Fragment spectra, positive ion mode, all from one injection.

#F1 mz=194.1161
194.1148	100 (C11H16NO2+ (precursor))
191.9650	7
190.9880	6
184.9252	8
177.0746	8
135.1160	8 (C10H15+ (CHNO2 lost))
135.0447	36 (C8H7O2+ (C3H9N lost))
120.0830	5
Interpretation: Ion formula probably C11H16NO2+. Retention time: 541 s.

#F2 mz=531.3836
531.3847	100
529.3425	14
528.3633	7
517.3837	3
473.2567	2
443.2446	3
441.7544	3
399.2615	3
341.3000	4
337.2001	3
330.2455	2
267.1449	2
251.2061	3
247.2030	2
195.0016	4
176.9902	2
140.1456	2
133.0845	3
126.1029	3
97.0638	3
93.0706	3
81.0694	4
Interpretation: Fragments with one fitting formula: 93.0706 C7H9+, 81.0694 C6H9+. Retention time: 542 s.

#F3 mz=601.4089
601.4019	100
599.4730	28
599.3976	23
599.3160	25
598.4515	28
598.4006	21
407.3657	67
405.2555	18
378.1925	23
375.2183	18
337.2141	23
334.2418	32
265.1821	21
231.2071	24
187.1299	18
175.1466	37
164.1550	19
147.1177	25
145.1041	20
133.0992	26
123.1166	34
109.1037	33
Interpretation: Ion formula probably C36H57O7+. Retention time: 540 s.

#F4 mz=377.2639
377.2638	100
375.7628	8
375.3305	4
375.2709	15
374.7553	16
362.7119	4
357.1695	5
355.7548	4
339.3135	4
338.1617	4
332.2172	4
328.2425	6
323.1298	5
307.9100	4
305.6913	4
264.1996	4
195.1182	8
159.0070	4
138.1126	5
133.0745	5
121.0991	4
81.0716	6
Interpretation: Ion formula probably C21H38NaO4+. This scan alone may not settle the call. Retention time: 544 s.

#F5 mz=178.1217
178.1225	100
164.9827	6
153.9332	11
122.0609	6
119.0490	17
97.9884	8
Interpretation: Ion formula probably C11H16NO+. Retention time: 540 s.

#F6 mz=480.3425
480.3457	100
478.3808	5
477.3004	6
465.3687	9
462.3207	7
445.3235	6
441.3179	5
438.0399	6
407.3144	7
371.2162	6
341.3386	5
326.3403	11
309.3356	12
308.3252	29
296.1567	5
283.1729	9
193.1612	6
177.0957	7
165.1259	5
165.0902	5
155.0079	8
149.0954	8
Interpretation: Ion formula probably C24H51NO6P+. This scan alone may not settle the call. Retention time: 541 s.

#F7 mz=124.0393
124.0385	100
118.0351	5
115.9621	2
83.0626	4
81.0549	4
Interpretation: Ion formula probably C6H6NO2+. Retention time: 536 s.

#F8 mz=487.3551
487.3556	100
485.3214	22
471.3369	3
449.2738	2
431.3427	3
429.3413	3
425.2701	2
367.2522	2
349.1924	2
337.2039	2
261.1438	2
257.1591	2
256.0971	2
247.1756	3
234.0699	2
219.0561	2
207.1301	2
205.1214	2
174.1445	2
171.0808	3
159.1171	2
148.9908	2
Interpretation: Unassigned. Retention time: 544 s.

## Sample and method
Organism: Mus musculus
MS platform: maXis
Sample metadata: extract: ethanol-water (9:1); material: feces; strain: C57Bl/6; time: 5 months; antibiotics: none; treatment: high-fat diet; method: reverse phase C18, ESI positive, maXis Impact HD; health: FVB, NASH driven HCC
Dataset: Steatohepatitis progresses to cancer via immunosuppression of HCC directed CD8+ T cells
